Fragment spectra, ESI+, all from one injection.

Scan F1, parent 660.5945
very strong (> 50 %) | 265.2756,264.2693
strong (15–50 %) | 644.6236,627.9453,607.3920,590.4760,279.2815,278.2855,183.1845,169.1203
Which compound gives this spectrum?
Ion formula probably C40H79NNaO4+. This ion alone may not settle the call. Retention time: 11.6 min.

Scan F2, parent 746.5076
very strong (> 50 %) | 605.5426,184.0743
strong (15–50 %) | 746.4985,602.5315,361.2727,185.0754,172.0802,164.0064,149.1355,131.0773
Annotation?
Ion formula probably C43H73NO7P+. A better scan would help confirm this. Retention time: 13.1 min.

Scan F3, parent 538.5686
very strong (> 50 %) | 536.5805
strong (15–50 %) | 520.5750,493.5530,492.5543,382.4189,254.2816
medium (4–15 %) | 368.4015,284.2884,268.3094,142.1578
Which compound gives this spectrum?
Small ions: 142.1578 C9H20N+. Retention time: 9.8 min.

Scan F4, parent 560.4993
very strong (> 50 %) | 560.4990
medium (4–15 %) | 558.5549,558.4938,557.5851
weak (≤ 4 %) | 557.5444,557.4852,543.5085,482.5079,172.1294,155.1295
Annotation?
No annotation. Retention time: 10.9 min.

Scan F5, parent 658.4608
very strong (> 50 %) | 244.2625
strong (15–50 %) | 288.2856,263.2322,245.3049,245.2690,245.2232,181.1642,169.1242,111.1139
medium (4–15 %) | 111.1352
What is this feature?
No annotation. Retention time: 5.4 min.

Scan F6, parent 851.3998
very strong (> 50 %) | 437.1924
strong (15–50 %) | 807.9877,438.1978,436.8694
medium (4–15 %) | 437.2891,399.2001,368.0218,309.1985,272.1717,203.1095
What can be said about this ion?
Ion formula probably C48H60NaO12+. This ion alone may not settle the call. Retention time: 4.6 min.

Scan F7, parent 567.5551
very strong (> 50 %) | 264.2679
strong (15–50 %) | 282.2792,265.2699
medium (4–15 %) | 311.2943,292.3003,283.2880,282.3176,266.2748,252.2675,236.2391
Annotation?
Tentatively the lipid Cer 36:1;O2 (C36H71NO3, [M+H]+). The selected precursor is its M+1 isotope peak. Retention time: 12.1 min.

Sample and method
Study organism: Pseudomonas aeruginosa group
MS platform: maXis
Study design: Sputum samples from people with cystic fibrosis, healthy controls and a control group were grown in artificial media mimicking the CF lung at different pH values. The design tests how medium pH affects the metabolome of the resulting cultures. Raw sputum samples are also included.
Health: cystic fibrosis
Material: sputum culture in artificial CF medium
Setting: pH 85
Title: WinCF pH Experiments
Tags: cystic fibrosis
Accession: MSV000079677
